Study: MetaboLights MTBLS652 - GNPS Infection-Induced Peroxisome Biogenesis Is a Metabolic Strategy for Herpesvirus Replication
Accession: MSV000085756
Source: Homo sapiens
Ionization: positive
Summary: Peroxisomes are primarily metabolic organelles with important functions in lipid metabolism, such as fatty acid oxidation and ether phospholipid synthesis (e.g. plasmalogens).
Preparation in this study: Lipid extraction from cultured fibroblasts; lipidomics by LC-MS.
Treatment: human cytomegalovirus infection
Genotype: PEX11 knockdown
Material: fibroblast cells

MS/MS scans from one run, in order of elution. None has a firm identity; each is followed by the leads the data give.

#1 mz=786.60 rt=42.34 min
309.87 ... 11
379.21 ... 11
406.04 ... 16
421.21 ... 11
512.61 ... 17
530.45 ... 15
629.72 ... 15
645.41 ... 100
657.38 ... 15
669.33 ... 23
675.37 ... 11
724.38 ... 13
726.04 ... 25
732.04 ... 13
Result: Tentative composition C44H85NO8P+.

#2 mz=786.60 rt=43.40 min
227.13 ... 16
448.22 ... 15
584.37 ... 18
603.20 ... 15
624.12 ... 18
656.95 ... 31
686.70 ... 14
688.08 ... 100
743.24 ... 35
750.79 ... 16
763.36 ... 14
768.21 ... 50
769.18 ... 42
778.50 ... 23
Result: Tentative composition C44H85NO8P+.

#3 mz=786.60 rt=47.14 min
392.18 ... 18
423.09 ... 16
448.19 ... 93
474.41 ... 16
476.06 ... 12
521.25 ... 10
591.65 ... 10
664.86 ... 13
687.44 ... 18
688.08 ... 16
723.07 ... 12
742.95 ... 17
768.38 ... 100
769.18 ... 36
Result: Tentative composition C44H85NO8P+.

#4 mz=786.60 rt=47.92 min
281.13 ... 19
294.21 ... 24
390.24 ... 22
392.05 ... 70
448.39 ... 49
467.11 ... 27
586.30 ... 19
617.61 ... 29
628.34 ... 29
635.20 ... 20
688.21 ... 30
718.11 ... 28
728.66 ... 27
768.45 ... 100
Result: Tentative composition C44H85NO8P+.

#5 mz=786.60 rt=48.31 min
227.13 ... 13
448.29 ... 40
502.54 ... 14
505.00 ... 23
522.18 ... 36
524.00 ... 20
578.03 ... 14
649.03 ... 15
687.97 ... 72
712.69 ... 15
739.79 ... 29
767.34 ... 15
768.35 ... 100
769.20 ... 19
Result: Tentative composition C44H85NO8P+.

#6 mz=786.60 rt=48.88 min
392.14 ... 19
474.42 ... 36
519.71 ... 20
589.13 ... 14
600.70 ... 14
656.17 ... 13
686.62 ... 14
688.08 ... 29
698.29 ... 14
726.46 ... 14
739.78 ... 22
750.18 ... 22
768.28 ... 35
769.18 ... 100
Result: Tentative composition C44H85NO8P+.

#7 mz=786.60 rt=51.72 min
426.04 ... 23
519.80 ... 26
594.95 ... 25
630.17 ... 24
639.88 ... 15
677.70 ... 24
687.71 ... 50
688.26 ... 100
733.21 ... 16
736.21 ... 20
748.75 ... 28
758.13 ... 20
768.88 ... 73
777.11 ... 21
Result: Tentative composition C44H85NO8P+.

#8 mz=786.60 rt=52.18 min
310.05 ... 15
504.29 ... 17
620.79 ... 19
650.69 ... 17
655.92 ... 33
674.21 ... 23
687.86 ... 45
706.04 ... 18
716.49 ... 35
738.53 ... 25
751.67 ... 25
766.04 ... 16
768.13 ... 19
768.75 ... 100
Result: Tentative composition C44H85NO8P+.

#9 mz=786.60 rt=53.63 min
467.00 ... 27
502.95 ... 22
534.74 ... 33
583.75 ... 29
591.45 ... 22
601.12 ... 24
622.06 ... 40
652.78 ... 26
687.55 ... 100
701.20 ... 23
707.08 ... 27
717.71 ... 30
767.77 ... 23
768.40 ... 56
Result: Tentative composition C44H85NO8P+.

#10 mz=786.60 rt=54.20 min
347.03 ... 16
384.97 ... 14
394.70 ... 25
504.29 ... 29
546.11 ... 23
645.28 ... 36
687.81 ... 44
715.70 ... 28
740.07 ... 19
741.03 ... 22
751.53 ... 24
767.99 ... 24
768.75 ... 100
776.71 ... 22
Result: Tentative composition C44H85NO8P+.

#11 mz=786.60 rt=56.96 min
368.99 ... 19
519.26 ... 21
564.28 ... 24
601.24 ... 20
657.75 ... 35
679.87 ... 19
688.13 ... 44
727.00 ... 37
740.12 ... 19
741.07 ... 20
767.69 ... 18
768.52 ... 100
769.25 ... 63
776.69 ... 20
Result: Tentative composition C44H85NO8P+.

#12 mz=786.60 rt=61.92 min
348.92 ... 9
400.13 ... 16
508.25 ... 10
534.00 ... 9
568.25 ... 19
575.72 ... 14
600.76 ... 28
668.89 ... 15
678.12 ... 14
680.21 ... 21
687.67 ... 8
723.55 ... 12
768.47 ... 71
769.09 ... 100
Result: Tentative composition C44H85NO8P+.

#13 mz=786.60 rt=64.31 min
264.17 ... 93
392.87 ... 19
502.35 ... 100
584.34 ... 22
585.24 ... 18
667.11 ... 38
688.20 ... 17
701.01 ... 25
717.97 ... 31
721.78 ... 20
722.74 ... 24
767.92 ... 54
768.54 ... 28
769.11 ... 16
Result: Tentative composition C44H85NO8P+.

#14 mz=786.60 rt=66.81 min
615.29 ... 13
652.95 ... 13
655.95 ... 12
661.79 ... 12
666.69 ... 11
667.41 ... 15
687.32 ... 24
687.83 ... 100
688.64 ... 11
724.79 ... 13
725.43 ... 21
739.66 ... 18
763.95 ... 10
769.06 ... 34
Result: Tentative composition C44H85NO8P+.

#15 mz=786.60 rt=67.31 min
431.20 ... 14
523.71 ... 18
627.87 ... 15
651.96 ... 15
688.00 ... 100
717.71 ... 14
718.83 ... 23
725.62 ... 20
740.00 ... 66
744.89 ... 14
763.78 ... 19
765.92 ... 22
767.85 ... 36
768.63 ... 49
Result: Tentative composition C44H85NO8P+.

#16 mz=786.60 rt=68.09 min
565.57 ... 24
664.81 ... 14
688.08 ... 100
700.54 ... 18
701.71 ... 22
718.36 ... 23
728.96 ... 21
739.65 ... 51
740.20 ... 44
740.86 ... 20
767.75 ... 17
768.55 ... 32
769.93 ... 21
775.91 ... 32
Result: Tentative composition C44H85NO8P+.

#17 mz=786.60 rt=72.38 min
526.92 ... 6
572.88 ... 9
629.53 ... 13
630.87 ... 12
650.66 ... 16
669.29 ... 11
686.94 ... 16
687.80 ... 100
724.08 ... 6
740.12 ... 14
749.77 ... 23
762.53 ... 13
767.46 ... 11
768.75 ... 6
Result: Tentative composition C44H85NO8P+.
